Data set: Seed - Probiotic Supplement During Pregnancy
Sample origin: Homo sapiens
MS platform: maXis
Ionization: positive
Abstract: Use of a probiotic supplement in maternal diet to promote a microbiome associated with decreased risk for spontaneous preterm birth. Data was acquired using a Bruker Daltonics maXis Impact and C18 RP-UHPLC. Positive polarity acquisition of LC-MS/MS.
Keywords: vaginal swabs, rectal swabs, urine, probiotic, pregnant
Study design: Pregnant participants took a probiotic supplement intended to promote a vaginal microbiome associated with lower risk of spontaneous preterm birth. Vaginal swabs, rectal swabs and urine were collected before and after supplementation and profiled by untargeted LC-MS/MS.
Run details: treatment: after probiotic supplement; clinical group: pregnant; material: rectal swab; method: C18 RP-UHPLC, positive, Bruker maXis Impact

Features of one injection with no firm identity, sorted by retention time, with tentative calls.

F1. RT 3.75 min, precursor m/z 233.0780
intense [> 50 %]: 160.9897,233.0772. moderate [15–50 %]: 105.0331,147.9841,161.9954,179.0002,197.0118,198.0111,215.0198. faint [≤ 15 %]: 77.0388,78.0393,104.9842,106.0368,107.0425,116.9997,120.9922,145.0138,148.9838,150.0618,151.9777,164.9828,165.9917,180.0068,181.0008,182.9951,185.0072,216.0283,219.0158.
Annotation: Composition C11H14NaO4+; not identified further. Much of the strong signal is not assigned to this ion.

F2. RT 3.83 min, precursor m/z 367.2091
intense [> 50 %]: 251.1249 [C12H20NaO4+],367.2089 [C18H32NaO6+ (precursor)]. moderate [15–50 %]: 349.1990 [C18H30NaO5+ (loss of H2O)],365.1358,365.1925. faint [≤ 15 %]: 105.0354,105.0703,107.0865,149.0594,167.0695,187.0733,195.1033,205.0812,206.0857,207.1030,227.0604,233.1132 [C12H18NaO3+],241.1077,252.1269,265.1414,291.1540 [C15H24NaO4+ (loss of C3H8O2)],293.1348 [C14H22NaO5+ (loss of C4H10O)],294.1374,309.1671,350.2071.
Annotation: Best ion formula, uncertain: C18H32NaO6+. (p = 0.51)

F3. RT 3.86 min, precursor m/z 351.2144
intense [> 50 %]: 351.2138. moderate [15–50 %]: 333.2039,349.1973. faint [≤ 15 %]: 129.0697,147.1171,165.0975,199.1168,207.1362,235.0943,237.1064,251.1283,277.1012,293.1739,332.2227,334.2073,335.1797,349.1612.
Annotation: Best ion formula, uncertain: C18H32NaO5+. This scan alone may not settle the call.

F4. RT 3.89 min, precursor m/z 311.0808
intense [> 50 %]: 156.0762 [C6H10N3O2+]. moderate [15–50 %]: 92.0489 [C6H6N+],108.0435 [C6H6NO+],156.0108 [C6H6NO2S+],311.0801 [C12H15N4O4S+ (precursor)]. faint [≤ 15 %]: 109.0471,127.0496,141.0522,154.0602 [C6H8N3O2+],155.0679,157.0137,157.0789,173.0577 [C6H9N2O4+],218.0225,230.0791,245.1028 [C12H13N4O2+ (loss of H2O2S)].
Annotation: [M+H]+ of C12H14N4O4S, probably Sulfadimethoxine, COc1cc(NS(=O)(=O)c2ccc(N)cc2)nc(OC)n1. Likely class: Benzene and substituted derivatives. (p = 0.79).
Structure candidates for C12H14N4O4S [M+H]+, most likely first: Sulfadimethoxine, COc1cc(NS(=O)(=O)c2ccc(N)cc2)nc(OC)n1 (0.79); sulphamoprine, COc1cc(OC)nc(NS(=O)(=O)c2ccc(N)cc2)n1 (0.09); Sulfadoxine, COc1ncnc(NS(=O)(=O)c2ccc(N)cc2)c1OC (0.05); none of these (0.07)

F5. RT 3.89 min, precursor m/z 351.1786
intense [> 50 %]: 235.0932 [C11H16NaO4+]. moderate [15–50 %]: 236.0978,277.1029 [C13H18NaO5+ (loss of C4H10O)],333.2029,351.1784 [C17H28NaO6+ (precursor)]. faint [≤ 15 %]: 123.0399,135.0793,137.0598 [C8H9O2+],167.0690,173.0486,191.0630,209.0699,210.1169,233.0776,233.1103,237.1147 [C13H17O4+],249.1072,253.0801,278.1010,286.2131,293.1355,293.1760,314.2126,332.1970,334.2025,335.1833,349.1596,349.2008.
Annotation: Best ion formula, uncertain: C17H28NaO6+. (p = 0.50)

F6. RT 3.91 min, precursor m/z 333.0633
intense [> 50 %]: 149.0573,333.0638 [C12H14N4NaO4S+ (precursor)]. moderate [15–50 %]: 105.0318,151.0371 [C6H8NaO3+],181.0486,197.0147.
Annotation: Tentatively Sulfadimethoxine, COc1cc(NS(=O)(=O)c2ccc(N)cc2)nc(OC)n1 (C12H14N4O4S, [M+Na]+). Likely class: Benzene and substituted derivatives. This ion alone may not settle the call. (p = 0.57)

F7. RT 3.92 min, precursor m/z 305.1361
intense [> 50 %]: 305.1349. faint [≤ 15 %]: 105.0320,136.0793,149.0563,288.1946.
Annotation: Best ion formula, uncertain: C15H22NaO5+.

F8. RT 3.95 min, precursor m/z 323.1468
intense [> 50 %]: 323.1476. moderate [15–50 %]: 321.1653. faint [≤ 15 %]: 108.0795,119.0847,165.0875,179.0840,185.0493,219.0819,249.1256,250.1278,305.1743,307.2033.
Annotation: Best ion formula, uncertain: C15H24NaO6+. This ion alone may not settle the call.
